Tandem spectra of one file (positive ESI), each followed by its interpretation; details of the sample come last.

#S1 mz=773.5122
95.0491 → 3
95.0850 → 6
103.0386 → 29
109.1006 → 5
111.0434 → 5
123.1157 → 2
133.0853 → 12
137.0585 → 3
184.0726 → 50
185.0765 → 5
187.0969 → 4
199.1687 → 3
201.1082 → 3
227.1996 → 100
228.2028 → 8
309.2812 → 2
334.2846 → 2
Fragments with one fitting formula: 103.0386 C4H7O3+, 95.0850 C7H11+. Retention 26.8 min.

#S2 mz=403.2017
291.0772 → 47 <C15H16O4P+>
300.3257 → 2
347.1394 → 100 <C19H24O4P+ (C4H8 lost)>
403.2019 → 85 <C23H32O4P+ precursor>
Ion formula probably C23H32O4P+. Retention 26.9 min.
Ranked candidates for C23H31O4P [M+H]+: Cc1cc2c(c(C(C)(C)C)c1)OP(=O)(O)Oc1c(cc(C)cc1C(C)(C)C)C2 46%; none of these 54%

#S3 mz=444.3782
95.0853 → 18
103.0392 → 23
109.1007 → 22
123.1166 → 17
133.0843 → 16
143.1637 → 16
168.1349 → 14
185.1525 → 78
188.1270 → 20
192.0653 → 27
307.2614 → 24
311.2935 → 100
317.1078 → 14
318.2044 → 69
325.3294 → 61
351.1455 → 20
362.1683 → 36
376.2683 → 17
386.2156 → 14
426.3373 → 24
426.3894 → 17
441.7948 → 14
Fragments with one fitting formula: 123.1166 C9H15+, 109.1007 C8H13+, 103.0392 C4H7O3+, 95.0853 C7H11+. Retention 27.2 min.

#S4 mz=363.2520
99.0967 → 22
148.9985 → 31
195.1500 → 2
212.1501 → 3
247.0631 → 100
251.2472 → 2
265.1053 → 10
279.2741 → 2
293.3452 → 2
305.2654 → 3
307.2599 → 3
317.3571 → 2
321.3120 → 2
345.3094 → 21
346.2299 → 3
Ion formula C22H35O4+; adduct and structure open. This scan alone may not settle the call. Some main peaks are unassigned, so the spectrum may be mixed. Retention 27.4 min.

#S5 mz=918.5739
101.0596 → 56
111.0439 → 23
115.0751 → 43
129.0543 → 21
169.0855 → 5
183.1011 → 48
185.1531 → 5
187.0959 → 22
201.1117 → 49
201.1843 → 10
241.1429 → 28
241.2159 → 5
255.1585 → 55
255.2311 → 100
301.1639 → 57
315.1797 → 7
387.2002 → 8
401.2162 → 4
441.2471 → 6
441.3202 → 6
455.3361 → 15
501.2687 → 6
Fragments with one fitting formula: 129.0543 C6H9O3+, 115.0751 C6H11O2+, 111.0439 C6H7O2+, 101.0596 C5H9O2+. Retention 27.5 min.

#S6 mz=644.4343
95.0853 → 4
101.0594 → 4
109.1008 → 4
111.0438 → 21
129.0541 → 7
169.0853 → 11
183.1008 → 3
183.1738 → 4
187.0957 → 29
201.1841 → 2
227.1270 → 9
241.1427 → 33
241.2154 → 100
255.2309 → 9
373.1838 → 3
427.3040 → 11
Formula candidates: C34H62NO10+ (score 0.82, explains 98%). The first would be C34H58O10 as [M+NH4]+. If C34H62NO10+: assigned ions: 427.3040 C24H43O6+, 255.2309 C16H31O2+, 241.2154 C15H29O2+, 241.1427 C13H21O4+, 227.1270 C12H19O4+, 187.0957 C9H15O4+, 183.1738 C12H23O+, 169.0853 C9H13O3+, 129.0541 C6H9O3+, 111.0438 C6H7O2+, 109.1008 C8H13+, 101.0594 C5H9O2+, 95.0853 C7H11+. Retention 27.6 min.

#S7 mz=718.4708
101.0595 → 33 <C5H9O2+>
111.0438 → 4 <C6H7O2+>
169.0854 → 8 <C9H13O3+>
184.0728 → 4
185.1531 → 2
187.0959 → 2
227.1270 → 4 <C12H19O4+>
255.2309 → 3
269.2465 → 100 <C17H33O2+>
287.1481 → 50 <C14H23O6+>
455.3355 → 33 <C26H47O6+>
473.2366 → 4 <C23H37O10+>
C37H68NO12+; most likely C37H64O12 as [M+NH4]+. No structure assigned. Likely class: Carboxylic acids and derivatives. Retention 27.7 min.

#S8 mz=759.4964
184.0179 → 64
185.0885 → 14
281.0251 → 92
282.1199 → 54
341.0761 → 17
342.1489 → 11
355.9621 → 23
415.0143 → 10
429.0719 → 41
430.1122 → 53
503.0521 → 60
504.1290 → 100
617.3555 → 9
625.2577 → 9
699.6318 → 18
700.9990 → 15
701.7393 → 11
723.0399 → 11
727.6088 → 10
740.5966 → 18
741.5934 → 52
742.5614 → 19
Ion formula probably C39H71N2O12+. This ion alone may not settle the call. Some main peaks are unassigned, so the spectrum may be mixed. Retention 27.8 min.

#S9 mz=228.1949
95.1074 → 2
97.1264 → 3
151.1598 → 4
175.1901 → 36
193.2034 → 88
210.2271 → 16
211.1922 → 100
Ion formula C13H26NO2+; adduct and structure open. This scan alone may not settle the call. Some main peaks are unassigned, so the spectrum may be mixed. Retention 27.8 min.

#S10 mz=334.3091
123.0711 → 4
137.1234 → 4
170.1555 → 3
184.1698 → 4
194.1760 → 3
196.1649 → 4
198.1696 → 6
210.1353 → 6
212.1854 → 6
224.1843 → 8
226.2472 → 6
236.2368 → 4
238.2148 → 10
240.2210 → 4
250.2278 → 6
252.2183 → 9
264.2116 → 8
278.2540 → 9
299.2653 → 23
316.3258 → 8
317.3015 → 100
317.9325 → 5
Ion formula probably C22H40NO+. Some main peaks are unassigned, so the spectrum may be mixed. Retention 27.8 min.

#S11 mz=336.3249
95.0853 → 34 <C7H11+>
97.1010 → 66 <C7H13+>
107.0852 → 15 <C8H11+>
109.1009 → 30 <C8H13+>
111.1166 → 32 <C8H15+>
119.0851 → 11 <C9H11+>
121.1008 → 19 <C9H13+>
123.1164 → 19 <C9H15+>
124.1117 → 17 <C8H14N+>
133.1007 → 15 <C10H13+>
135.1164 → 17 <C10H15+>
138.1273 → 22 <C9H16N+>
147.1163 → 14 <C11H15+>
149.1320 → 12 <C11H17+>
152.1428 → 23 <C10H18N+>
161.1319 → 13 <C12H17+>
164.1428 → 13 <C11H18N+>
166.1584 → 22 <C11H20N+>
180.1740 → 17 <C12H22N+>
301.2879 → 24 <C22H37+ (H2O + NH3 lost)>
319.2987 → 30 <C22H39O+ (NH3 lost)>
336.3249 → 100 <C22H42NO+ precursor>
Tentatively the lipid FA 22:2 amide (C22H41NO, [M+H]+). Retention 27.9 min.

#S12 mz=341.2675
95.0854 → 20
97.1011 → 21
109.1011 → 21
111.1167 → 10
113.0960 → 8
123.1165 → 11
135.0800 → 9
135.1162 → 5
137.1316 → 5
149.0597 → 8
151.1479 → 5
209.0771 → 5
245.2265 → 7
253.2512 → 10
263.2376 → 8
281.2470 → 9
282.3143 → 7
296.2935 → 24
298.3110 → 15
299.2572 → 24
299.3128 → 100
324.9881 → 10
Ion formula probably C20H37O4+. This ion alone may not settle the call. Retention 27.9 min.

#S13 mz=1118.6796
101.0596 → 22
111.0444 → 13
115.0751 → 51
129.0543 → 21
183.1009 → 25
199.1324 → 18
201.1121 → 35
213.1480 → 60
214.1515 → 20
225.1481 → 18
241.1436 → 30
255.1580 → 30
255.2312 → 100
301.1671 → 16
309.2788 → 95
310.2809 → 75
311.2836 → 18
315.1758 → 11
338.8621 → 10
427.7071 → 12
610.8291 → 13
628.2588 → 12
Fragments with one fitting formula: 129.0543 C6H9O3+, 115.0751 C6H11O2+, 111.0444 C6H7O2+, 101.0596 C5H9O2+. Retention 28.0 min.

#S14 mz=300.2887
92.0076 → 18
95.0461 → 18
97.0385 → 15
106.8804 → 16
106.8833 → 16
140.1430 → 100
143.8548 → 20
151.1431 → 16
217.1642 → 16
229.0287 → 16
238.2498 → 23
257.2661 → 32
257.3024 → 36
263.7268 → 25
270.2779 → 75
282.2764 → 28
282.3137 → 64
Ion formula C18H38NO2+; adduct and structure open. This scan alone may not settle the call. Retention 28.1 min.

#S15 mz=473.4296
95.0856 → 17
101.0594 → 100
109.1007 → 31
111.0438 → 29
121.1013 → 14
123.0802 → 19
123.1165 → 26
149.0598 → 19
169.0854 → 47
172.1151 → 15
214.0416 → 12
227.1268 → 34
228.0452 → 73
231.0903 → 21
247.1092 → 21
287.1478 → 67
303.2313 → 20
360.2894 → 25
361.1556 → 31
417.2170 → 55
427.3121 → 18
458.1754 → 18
Fragments with one fitting formula: 123.1165 C9H15+, 123.0802 C8H11O+, 121.1013 C9H13+, 111.0438 C6H7O2+, 109.1007 C8H13+, 101.0594 C5H9O2+, 95.0856 C7H11+. Retention 28.1 min.

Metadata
Organism: Homo sapiens
Mass spectrometer: LTQ Orbitrap Velos
Study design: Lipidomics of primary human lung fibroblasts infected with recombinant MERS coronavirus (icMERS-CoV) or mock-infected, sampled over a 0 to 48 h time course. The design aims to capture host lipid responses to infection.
Run details: time: 0 h; treatment: icMERS-CoV infection; method: lipidomics LC-MS/MS, HSST3 column, positive mode; material: primary lung fibroblasts
Study: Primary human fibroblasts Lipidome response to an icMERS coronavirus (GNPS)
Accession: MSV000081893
